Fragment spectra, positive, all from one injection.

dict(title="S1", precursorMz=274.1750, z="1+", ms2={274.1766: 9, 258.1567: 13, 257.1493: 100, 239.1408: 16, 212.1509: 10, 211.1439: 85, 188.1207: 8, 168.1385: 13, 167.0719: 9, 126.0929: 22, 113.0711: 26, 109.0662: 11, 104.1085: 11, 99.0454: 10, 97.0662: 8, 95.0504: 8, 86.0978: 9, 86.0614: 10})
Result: Precursor loses NH3 to 257.1493. Likely formula C12H23N3O4 ([M+H]+, ion C12H24N3O4+). This scan alone may not settle the call. (p = 0.84). Observed at 0.7 min.
Possible structures for C12H23N3O4 [M+H]+ (probability): 0.17 Ala-Ala-Ile, CCC(C)C(NC(=O)C(C)NC(=O)C(C)N)C(=O)O; 0.14 Ala-Ile-Ala, CCC(C)C(NC(=O)C(C)N)C(=O)NC(C)C(=O)O; 0.05 Ile-Ala-Ala, CCC(C)C(N)C(=O)NC(C)C(=O)NC(C)C(=O)O; 0.64 none of these

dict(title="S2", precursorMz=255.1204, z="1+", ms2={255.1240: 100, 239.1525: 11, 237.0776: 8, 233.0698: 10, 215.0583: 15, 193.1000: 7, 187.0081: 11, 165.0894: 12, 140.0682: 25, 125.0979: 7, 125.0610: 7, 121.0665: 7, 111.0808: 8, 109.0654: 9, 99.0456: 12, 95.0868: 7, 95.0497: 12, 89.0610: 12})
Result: By mass alone: 111.0808 C7H11O+. Observed at 0.7 min.

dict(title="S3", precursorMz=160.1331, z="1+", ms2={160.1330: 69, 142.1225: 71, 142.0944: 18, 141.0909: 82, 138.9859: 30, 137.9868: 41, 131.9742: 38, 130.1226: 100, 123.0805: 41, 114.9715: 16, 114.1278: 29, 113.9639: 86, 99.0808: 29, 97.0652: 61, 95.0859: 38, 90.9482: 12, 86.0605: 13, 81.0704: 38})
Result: Precursor loses H2O to 142.1225, CH2O to 130.1226, CH2O2 to 114.1278. The ion is C8H18NO2+. Observed at 1.4 min.

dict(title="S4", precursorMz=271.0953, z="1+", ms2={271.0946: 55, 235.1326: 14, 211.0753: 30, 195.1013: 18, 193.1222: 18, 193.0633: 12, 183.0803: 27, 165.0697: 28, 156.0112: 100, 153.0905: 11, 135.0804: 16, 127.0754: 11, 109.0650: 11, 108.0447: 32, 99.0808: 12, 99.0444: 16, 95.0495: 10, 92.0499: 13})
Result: Precursor loses C2H4O2 to 211.0753. Best ion formula, uncertain: C14H16NaO4+. This ion alone may not settle the call. (p = 0.71). Observed at 2.2 min.

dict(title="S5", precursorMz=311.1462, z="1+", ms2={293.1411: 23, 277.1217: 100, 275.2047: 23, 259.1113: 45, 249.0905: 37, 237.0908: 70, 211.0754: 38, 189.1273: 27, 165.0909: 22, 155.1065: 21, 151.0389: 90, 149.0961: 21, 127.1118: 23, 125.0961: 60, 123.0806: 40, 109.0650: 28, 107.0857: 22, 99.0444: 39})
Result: By mass alone: 127.1118 C8H15O+, 109.0650 C7H9O+, 99.0444 C5H7O2+. Observed at 2.3 min.

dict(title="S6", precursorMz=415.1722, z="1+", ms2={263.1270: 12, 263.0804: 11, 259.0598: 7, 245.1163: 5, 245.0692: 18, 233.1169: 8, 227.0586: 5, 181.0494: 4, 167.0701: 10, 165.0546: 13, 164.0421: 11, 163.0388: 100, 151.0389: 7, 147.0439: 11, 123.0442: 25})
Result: By mass alone: 123.0442 C7H7O2+. Observed at 2.8 min.

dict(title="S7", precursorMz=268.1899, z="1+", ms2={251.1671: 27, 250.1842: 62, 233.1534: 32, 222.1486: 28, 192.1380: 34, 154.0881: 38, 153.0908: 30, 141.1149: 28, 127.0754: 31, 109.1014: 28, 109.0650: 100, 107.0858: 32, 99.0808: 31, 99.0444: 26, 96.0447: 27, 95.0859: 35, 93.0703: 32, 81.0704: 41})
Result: Precursor loses H2O + NH3 to 233.1534, C2H6O to 222.1486. By mass alone: 109.0650 C7H9O+, 95.0859 C7H11+, 81.0704 C6H9+. Observed at 4.2 min.

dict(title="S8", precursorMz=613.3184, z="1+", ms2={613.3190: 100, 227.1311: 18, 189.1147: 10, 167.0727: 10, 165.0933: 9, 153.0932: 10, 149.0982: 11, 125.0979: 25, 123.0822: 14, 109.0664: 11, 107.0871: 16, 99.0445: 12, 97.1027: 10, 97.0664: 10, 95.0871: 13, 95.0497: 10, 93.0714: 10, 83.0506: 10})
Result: Best ion formula, uncertain: C29H50NaO12+. This ion alone may not settle the call. Some main peaks are unassigned, so the spectrum may be mixed. Observed at 4.3 min.

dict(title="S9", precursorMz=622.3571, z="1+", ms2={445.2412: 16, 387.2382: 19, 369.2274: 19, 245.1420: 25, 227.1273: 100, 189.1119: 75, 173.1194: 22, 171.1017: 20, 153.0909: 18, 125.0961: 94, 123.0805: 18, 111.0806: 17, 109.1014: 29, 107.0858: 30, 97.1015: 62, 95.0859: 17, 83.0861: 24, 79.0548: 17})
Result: By mass alone: 109.1014 C8H13+, 107.0858 C8H11+, 97.1015 C7H13+. Ranked ion formulas (unconfirmed): C33H52NO10+ (100% of fragment height). Observed at 4.6 min.

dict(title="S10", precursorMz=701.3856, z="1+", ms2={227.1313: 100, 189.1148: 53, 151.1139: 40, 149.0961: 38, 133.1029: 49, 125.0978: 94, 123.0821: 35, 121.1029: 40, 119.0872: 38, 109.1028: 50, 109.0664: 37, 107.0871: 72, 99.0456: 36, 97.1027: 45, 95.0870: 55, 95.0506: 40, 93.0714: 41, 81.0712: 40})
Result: Unassigned. Observed at 4.9 min.

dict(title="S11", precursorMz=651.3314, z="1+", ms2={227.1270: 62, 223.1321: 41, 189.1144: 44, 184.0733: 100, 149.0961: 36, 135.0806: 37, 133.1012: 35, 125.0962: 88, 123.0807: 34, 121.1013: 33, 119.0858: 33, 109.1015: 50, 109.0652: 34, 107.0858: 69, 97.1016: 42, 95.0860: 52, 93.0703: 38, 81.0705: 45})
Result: By mass alone: 109.1015 C8H13+, 107.0858 C8H11+, 95.0860 C7H11+. Ranked ion formulas (unconfirmed): C41H47O7+ (95% of fragment height). Observed at 5.0 min.

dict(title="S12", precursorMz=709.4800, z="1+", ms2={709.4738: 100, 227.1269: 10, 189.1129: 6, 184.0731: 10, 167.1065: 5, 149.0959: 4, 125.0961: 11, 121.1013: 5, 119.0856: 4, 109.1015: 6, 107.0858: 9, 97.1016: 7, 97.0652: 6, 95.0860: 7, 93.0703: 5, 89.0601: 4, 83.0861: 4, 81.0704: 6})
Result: By mass alone: 107.0858 C8H11+, 97.1016 C7H13+, 95.0860 C7H11+. Ranked ion formulas (unconfirmed): C40H70O8P+ (100% of fragment height). If right, neutral C40H69O8P, [M+H]+. Observed at 5.2 min.

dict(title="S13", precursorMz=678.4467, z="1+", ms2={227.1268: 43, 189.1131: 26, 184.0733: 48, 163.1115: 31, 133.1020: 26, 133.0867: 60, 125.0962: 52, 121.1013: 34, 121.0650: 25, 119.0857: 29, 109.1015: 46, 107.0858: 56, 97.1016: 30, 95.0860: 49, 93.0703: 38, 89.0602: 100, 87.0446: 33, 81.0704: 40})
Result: By mass alone: 107.0858 C8H11+, 95.0860 C7H11+, 89.0602 C4H9O2+. Often a marker: 89.0602 (polyethylene glycol unit); isomers are possible. Observed at 5.2 min.

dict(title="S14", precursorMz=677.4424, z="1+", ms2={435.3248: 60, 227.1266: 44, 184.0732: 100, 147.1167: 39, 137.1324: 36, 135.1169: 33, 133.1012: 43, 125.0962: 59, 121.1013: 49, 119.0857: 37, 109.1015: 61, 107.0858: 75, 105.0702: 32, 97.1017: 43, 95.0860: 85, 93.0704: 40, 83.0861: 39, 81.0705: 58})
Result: By mass alone: 109.1015 C8H13+, 107.0858 C8H11+, 95.0860 C7H11+. Ranked ion formulas (unconfirmed): C42H61O7+ (91% of fragment height). Observed at 5.6 min.

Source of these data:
Listed for the study as a whole: Homo sapiens, environmental samples
Instrument: Orbitrap (Q-Exactive)
Preparation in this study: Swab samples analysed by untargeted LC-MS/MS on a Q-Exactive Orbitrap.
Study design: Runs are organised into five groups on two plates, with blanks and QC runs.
Material: swab
